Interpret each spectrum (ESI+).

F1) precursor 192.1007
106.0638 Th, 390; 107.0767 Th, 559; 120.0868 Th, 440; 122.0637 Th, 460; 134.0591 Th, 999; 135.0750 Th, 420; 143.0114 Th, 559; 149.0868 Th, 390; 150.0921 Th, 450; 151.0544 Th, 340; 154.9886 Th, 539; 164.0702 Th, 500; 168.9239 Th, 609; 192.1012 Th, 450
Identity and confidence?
Tentative composition C11H14NO2+. A better scan would help confirm this. Much of the strong signal is not assigned to this ion. It comes off at 3.3 min.

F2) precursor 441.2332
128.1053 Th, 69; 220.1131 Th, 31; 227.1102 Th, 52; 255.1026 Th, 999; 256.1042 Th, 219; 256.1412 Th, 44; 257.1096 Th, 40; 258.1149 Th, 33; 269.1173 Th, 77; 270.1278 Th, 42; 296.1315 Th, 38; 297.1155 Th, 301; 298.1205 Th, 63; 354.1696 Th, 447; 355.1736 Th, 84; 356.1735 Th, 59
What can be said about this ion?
[M+H]+ of C25H32N2O5; a weak lead is Cc1oc2c(C)c3oc(=O)c(CCC(=O)NCCCN4CCOCC4)c(C)c3cc2c1C or something close to it. Class: Coumarins and derivatives. It comes off at 3.9 min.
Peak formulas, by exact mass: 354.1696 C21H24NO4+ loss of C4H9NO | 297.1155 C18H17O4+ loss of C7H16N2O | 269.1173 C17H17O3+ loss of C8H16N2O2 | 255.1026 C16H15O3+ loss of C9H18N2O2
Possible structures for C25H32N2O5 [M+H]+ (probability): Cc1oc2c(C)c3oc(=O)c(CCC(=O)NCCCN4CCOCC4)c(C)c3cc2c1C: 34% | not listed: 66%

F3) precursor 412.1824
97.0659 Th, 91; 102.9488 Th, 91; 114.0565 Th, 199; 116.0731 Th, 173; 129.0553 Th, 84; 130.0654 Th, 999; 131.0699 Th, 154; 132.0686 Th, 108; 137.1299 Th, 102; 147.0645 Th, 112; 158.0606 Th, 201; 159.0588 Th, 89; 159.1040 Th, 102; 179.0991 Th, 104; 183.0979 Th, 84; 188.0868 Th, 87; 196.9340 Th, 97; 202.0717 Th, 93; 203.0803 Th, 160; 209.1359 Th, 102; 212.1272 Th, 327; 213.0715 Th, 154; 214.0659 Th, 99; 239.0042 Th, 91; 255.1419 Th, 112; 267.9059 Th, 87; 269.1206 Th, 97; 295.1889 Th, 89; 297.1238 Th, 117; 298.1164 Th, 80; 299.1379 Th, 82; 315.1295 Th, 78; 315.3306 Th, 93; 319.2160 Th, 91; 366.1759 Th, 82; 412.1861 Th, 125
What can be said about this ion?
Tentative composition C22H26N3O5+. A better scan would help confirm this. It comes off at 4.1 min.
Peak formulas, by exact mass: 412.1861 precursor | 299.1379 C17H19N2O3+ loss of C5H7NO2 | 298.1164 C16H16N3O3+ loss of C6H10O2 | 297.1238 C17H17N2O3+ loss of C5H9NO2 | 213.0715 C17H9+ loss of C5H17N3O5 | 203.0803 C11H11N2O2+ | 202.0717 C8H12NO5+ | 183.0979 C5H15N2O5+ | 158.0606 C10H8NO+ | 147.0645 C6H11O4+ | 130.0654 C9H8N+ | 129.0553 C6H9O3+ | 114.0565 C5H8NO2+ | 97.0659 C6H9O+

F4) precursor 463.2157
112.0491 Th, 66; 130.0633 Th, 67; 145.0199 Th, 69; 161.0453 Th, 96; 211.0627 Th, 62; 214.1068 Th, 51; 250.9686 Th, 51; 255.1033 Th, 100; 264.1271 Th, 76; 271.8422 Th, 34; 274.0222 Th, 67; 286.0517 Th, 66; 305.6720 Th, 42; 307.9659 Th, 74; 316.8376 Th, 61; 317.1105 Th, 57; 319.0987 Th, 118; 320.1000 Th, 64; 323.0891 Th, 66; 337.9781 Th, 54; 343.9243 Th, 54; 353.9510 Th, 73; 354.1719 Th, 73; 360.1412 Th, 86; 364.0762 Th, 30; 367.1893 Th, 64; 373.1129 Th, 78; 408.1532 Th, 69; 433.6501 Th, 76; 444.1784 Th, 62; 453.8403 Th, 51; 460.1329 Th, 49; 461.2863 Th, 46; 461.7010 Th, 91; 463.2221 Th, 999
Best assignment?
Tentative composition C25H32N2NaO5+. Another ion of the same compound would help confirm this. It comes off at 4.3 min.

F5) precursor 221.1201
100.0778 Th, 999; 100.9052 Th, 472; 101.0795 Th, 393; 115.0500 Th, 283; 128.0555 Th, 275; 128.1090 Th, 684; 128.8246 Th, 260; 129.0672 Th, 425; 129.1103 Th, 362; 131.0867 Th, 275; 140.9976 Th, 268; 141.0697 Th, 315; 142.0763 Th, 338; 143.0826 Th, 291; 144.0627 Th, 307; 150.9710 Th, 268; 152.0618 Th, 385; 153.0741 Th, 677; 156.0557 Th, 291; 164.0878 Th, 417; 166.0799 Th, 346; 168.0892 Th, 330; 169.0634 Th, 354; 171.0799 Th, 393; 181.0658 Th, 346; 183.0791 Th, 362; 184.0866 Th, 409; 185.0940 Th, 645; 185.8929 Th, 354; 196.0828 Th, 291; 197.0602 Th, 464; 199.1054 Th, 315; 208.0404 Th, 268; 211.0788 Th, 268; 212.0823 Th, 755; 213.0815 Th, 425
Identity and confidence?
Fragments with one fitting formula: 128.1090 C7H14NO+, 100.0778 C5H10NO+. No confident formula. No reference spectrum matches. It comes off at 4.3 min.

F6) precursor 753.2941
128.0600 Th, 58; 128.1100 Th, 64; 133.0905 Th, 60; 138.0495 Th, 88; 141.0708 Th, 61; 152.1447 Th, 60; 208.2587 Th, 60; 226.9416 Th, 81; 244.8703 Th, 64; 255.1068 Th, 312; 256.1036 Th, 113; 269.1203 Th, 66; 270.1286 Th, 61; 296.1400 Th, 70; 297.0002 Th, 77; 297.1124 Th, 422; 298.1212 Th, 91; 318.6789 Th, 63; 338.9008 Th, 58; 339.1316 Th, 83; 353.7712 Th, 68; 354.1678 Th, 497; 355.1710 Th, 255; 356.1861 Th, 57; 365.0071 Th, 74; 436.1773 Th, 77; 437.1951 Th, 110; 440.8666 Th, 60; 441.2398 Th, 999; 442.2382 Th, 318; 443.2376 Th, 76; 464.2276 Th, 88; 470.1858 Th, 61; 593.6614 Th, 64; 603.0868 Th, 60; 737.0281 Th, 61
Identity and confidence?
Fragments with one fitting formula: 152.1447 C10H18N+. Candidate ion formulas, none certain: C38H49N4O8S2+ (97% of fragment height). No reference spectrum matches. It comes off at 4.3 min.

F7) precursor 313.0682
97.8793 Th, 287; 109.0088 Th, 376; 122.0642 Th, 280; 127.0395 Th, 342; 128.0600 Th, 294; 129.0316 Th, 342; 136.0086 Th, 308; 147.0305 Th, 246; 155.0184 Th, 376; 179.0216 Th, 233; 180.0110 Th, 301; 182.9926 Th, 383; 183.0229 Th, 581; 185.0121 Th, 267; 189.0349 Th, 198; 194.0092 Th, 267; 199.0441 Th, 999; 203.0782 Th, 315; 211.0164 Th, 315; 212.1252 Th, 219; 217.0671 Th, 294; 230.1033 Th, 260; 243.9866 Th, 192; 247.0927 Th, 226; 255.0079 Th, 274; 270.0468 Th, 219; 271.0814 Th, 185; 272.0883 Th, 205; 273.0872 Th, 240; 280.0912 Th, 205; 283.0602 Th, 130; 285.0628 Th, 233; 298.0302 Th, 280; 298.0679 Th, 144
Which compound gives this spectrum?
Tentative composition C15H14NaO6+. Another ion of the same compound would help confirm this. Much of the strong signal is not assigned to this ion. It comes off at 4.4 min.

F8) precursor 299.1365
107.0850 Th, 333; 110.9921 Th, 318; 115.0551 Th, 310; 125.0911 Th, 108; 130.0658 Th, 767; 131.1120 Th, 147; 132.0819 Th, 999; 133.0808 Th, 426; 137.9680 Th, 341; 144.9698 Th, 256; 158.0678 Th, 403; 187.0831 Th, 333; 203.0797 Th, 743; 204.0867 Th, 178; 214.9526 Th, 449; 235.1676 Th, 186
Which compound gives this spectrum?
Tentative composition C17H19N2O3+. Possibly formed in the source. It comes off at 4.4 min.
Peak formulas, by exact mass: 203.0797 C11H11N2O2+ loss of C6H8O | 132.0819 C9H10N+ loss of C8H9NO3 | 130.0658 C9H8N+ loss of C8H11NO3 | 115.0551 C9H7+ loss of C8H12N2O3 | 107.0850 C8H11+ loss of C9H8N2O3

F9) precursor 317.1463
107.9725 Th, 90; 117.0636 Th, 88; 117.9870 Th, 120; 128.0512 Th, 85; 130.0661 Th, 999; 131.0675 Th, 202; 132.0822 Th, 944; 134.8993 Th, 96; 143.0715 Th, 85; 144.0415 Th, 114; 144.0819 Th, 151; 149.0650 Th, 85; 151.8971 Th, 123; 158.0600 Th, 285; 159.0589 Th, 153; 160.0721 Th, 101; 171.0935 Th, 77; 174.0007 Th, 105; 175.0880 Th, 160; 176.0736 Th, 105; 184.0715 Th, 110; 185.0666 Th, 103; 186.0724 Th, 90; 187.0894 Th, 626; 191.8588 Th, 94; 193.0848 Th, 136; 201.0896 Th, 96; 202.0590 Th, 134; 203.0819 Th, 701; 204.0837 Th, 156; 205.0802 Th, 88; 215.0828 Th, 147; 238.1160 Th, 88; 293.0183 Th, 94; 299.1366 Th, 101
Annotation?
Tentative composition C17H21N2O4+. It comes off at 4.4 min.
Peak formulas, by exact mass: 299.1366 C17H19N2O3+ loss of H2O | 215.0828 C12H11N2O2+ loss of C5H10O2 | 203.0819 C11H11N2O2+ loss of C6H10O2 | 193.0848 C11H13O3+ loss of C6H8N2O | 175.0880 C10H11N2O+ loss of C7H10O3 | 171.0935 C11H11N2+ loss of C6H10O4 | 158.0600 C10H8NO+ loss of C7H13NO3 | 144.0819 C10H10N+ loss of C7H11NO4 | 143.0715 C7H11O3+ loss of C10H10N2O | 132.0822 C9H10N+ loss of C8H11NO4 | 130.0661 C9H8N+ loss of C8H13NO4 | 128.0512 C9H6N+ loss of C8H15NO4
Possible structures for C17H20N2O4 [M+H]+ (probability): O=C(O)CCCCCN1C(=O)C2Cc3ccccc3CN2C1=O: 38% | not listed: 62%

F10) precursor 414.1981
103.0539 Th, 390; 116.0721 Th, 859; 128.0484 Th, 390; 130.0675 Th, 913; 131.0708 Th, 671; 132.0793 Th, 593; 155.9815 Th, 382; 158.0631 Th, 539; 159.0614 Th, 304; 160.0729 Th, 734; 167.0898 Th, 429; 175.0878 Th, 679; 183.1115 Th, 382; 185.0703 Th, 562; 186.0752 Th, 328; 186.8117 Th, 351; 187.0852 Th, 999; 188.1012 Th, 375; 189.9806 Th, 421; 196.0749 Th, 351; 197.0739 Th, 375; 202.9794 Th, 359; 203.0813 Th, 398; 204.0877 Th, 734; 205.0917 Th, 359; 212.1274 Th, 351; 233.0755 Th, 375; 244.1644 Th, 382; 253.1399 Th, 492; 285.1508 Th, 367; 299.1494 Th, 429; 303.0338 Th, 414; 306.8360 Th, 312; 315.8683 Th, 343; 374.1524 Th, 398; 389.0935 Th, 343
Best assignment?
[M+H]+ of C22H27N3O5; a weak lead is O=C(O)C1CCCN1C(=O)CCCCCN1C(=O)C2Cc3ccccc3CN2C1=O or something close to it. It comes off at 4.5 min.
Peak formulas, by exact mass: 285.1508 C18H21O3+ loss of C4H7N3O2 | 244.1644 C11H22N3O3+ loss of C11H6O2 | 212.1274 C11H18NO3+ | 204.0877 C8H14NO5+ | 203.0813 C11H11N2O2+ | 196.0749 C13H10NO+ | 186.0752 C8H12NO4+ | 185.0703 C11H9N2O+ | 183.1115 C9H15N2O2+ | 175.0878 C10H11N2O+ | 160.0729 C5H10N3O3+ | 132.0793 C9H10N+ | 131.0708 C6H11O3+ | 128.0484 C9H6N+ | 116.0721 C5H10NO2+ | 103.0539 C8H7+
Possible structures for C22H27N3O5 [M+H]+ (probability): O=C(O)C1CCCN1C(=O)CCCCCN1C(=O)C2Cc3ccccc3CN2C1=O: 32% | O=C(O)C1CCCN1C(=O)CCCCCn1c(O)c2n(c1=O)Cc1ccccc1C2: 3% | not listed: 65%

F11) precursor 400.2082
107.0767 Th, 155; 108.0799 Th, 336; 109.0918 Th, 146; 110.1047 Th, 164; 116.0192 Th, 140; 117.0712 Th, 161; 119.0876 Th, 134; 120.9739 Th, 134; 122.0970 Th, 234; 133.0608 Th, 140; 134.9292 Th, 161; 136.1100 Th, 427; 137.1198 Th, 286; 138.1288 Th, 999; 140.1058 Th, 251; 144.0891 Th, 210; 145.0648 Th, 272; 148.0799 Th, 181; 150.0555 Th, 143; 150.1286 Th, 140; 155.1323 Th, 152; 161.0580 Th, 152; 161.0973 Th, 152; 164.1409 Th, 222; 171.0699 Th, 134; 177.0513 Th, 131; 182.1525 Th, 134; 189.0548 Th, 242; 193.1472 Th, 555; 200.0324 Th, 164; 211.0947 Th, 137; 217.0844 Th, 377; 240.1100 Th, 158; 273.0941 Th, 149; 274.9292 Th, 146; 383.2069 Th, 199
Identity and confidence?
Ion C23H30NO5+, likely [M+H]+ of C23H29NO5; structure open. Class: Coumarins and derivatives. It comes off at 4.6 min.
Peak formulas, by exact mass: 217.0844 C13H13O3+ loss of C10H17NO2 | 211.0947 C11H15O4+ loss of C12H15NO | 200.0324 C11H6NO3+ | 189.0548 C11H9O3+ | 182.1525 C11H20NO+ | 161.0973 C11H13O+ | 150.1286 C10H16N+ | 150.0555 C8H8NO2+ | 145.0648 C10H9O+ | 140.1058 C8H14NO+ | 138.1288 C9H16N+ | 122.0970 C8H12N+ | 119.0876 C9H11+ | 117.0712 C9H9+ | 108.0799 C7H10N+
Possible structures for C23H29NO5 [M+H]+ (probability): Cc1cc(=O)oc2c(C)c(OC(C)C(=O)N3CCC4(O)CCCCC4C3)ccc12: 30% | Cc1c(C)c2ccc(OC(C)C(=O)N3CCC4(O)CCCCC4C3)cc2oc1=O: 10% | CCc1cc(=O)oc2cc(OC(C)C(=O)N3CCC4(O)CCCCC4C3)ccc12: 7% | not listed: 53%

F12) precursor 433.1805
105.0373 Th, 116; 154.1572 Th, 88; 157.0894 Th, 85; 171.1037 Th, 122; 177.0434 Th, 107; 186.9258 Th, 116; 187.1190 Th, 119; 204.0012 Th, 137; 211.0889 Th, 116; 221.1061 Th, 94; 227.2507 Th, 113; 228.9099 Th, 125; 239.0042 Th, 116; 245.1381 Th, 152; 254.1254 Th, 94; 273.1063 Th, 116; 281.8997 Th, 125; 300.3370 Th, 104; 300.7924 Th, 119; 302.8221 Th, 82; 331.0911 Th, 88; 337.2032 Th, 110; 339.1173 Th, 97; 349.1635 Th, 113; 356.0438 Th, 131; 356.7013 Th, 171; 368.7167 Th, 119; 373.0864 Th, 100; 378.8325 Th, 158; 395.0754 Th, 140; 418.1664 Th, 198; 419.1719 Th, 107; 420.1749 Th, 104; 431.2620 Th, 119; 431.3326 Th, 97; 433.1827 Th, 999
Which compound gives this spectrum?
[M+Na]+ of C22H26N4O4; a weak lead is CC(C(=O)NCC1CCCO1)N1C(=O)N2CCc3c([nH]c4ccccc34)C2(C)C1=O or something close to it. Class: Carboxylic acids and derivatives. Another ion of the same compound would help confirm this. It comes off at 4.7 min.
Peak formulas, by exact mass: 433.1827 precursor | 419.1719 C21H24N4NaO4+ loss of CH2 | 331.0911 C19H16NaO4+ loss of C3H10N4 | 254.1254 C13H17N3NaO+ loss of C9H9NO3 | 211.0889 C13H11N2O+ | 171.1037 C9H15O3+

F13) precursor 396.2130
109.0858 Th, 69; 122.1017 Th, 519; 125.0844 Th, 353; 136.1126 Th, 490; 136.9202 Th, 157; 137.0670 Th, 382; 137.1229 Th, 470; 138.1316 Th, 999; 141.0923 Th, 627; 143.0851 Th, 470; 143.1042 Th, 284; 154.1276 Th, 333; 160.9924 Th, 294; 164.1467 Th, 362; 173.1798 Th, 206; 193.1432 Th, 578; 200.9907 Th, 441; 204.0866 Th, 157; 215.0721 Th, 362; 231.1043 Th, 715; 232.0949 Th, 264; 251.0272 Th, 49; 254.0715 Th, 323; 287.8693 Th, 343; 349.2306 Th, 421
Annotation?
Tentative composition C24H30NO4+. Much of the strong signal is not assigned to this ion. It comes off at 4.8 min.

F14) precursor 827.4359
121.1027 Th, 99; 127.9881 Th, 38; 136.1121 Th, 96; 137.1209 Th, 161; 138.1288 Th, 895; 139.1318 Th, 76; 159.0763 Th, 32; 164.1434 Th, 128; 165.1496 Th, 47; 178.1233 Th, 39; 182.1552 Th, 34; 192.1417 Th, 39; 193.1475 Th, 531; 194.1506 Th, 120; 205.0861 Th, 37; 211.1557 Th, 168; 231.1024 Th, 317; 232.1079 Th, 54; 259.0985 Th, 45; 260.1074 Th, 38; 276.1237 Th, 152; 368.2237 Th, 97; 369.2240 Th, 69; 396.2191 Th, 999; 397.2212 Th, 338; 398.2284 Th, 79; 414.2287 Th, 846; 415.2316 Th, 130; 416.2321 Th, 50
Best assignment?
Fragments with one fitting formula: 138.1288 C9H16N+, 121.1027 C9H13+. No confident formula. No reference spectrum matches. It comes off at 4.8 min.

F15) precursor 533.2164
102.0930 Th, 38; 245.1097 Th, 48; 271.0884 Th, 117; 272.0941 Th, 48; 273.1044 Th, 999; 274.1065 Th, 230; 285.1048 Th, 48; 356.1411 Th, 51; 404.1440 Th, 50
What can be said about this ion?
[M+H]+ of C29H32N4O4S; a weak lead is CSCCC(NC(=O)C1Cc2c([nH]c3ccccc23)C2c3ccccc3C(=O)N12)C(=O)NCC1CCCO1 or something close to it. Class: Carboxylic acids and derivatives. It comes off at 4.9 min.
Possible structures for C29H32N4O4S [M+H]+ (probability): CSCCC(NC(=O)C1Cc2c([nH]c3ccccc23)C2c3ccccc3C(=O)N12)C(=O)NCC1CCCO1: 54% | not listed: 46%

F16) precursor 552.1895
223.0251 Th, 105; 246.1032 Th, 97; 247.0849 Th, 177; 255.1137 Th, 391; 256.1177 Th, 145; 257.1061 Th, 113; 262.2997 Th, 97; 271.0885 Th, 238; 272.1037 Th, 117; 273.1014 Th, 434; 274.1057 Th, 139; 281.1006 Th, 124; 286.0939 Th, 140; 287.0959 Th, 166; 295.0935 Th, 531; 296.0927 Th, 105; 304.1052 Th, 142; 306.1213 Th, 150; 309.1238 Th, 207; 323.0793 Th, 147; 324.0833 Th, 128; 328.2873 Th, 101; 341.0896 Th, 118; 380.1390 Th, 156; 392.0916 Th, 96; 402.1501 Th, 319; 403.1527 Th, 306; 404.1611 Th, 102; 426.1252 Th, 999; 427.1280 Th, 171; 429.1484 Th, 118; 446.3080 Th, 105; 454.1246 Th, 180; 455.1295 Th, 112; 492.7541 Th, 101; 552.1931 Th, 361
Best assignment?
Candidate ion formulas, none certain: C22H34NO15+ (100% of fragment height). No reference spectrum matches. It comes off at 4.9 min.

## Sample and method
Mass spectrometer: maXis
Study design: Spectral library of NIH Natural Product Library compounds, each acquired as a single pure compound at 10 µM in methanol by LC-MS/MS. There is no biological comparison; the runs serve as reference spectra.
Material: natural product library compound MLS001049144
Run type: standard
Method: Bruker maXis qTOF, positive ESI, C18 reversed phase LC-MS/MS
Study: NIH Natural Products Library
